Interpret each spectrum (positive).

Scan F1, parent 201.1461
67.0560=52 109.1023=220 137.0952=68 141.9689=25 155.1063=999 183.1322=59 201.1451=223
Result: Ion formula probably C11H21O3+. This spectrum alone may not be enough to confirm it. Elutes at 16.5 min.
Peak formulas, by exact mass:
155.1063 C9H15O2+ loss of C2H6O
137.0952 C9H13O+ loss of C2H8O2

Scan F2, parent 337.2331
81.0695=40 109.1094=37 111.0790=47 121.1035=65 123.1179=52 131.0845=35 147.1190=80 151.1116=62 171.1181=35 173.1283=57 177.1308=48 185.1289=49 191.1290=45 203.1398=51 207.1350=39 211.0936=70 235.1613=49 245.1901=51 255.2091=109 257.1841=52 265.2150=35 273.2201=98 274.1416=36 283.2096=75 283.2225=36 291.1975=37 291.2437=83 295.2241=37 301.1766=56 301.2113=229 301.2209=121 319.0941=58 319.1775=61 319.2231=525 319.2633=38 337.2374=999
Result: Ion formula probably C20H33O4+. Elutes at 16.5 min.

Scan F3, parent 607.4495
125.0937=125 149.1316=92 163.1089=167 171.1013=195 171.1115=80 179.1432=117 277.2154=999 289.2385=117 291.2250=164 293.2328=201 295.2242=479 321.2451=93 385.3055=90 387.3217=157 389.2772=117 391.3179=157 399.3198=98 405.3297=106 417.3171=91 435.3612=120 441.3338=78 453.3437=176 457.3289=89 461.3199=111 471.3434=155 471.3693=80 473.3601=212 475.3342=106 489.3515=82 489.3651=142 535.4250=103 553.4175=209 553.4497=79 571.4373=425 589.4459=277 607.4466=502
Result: Small ions: 149.1316 C11H17+. Formula: undetermined. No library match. Elutes at 16.5 min.

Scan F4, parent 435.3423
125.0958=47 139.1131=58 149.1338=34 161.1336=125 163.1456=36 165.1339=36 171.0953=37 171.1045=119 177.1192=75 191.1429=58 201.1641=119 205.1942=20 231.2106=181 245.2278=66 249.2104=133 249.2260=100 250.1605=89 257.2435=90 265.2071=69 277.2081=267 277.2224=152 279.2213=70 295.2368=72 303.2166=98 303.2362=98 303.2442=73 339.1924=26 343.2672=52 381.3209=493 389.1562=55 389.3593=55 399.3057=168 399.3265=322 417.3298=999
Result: Ion formula probably C27H47O4+. Elutes at 16.5 min.

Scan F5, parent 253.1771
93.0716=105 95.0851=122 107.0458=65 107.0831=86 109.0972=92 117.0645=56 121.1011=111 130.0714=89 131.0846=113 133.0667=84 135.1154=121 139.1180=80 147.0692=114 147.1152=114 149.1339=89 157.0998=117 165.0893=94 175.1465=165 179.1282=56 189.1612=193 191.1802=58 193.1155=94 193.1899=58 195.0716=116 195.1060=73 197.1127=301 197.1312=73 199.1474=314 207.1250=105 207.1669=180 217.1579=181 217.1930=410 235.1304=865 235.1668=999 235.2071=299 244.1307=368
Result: Mass differences fit 2 H2O to 217.1579, 3 H2O to 199.1474. Formula: undetermined. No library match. Elutes at 16.6 min.

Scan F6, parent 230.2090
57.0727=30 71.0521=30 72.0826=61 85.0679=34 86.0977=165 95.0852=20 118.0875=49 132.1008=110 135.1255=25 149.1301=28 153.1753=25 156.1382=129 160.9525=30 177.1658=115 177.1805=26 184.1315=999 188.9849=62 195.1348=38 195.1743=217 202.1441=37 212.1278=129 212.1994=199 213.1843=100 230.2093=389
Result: Likely formula C13H27NO2 ([M+H]+, ion C13H28NO2+). Elutes at 16.5 min.

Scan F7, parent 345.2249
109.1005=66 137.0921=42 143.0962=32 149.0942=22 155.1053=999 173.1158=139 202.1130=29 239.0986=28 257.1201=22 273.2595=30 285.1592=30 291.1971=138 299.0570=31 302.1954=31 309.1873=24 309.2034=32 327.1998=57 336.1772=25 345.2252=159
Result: Small ions: 109.1005 C8H13+. Candidate ion formulas, none certain: C18H33O6+ (score 0.29, explains 38%). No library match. Elutes at 16.5 min.

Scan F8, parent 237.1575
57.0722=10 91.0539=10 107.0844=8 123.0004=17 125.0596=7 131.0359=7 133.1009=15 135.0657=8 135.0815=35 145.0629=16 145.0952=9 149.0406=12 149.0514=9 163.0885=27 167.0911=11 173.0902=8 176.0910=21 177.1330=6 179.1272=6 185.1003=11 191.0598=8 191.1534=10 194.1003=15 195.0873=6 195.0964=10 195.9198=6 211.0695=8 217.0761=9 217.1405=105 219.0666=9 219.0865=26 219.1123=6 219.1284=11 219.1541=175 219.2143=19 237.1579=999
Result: Ion formula probably C13H21N2O2+. Elutes at 16.6 min.

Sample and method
Species: Aspergillus sydowii
MS platform: TripleTOF 5600
Preparation in this study: Cell-free supernatant lyophilized, extracted with cold acetone, resuspended in water:acetonitrile 95:5. Phenyl-Hexyl nanoLC, TripleTOF 5600+ ESI positive, data-dependent acquisition.
Strain: EXF-12860
Material: culture supernatant
Time: 4 days
Method: TripleTOF 5600+ positive, Phenyl-Hexyl nanoLC
Treatment: 5.13 M NaCl
Project: Untargeted Metabolomics of cell-free extracts from Aspergillus sydowii grown under low- and high-salt conditions
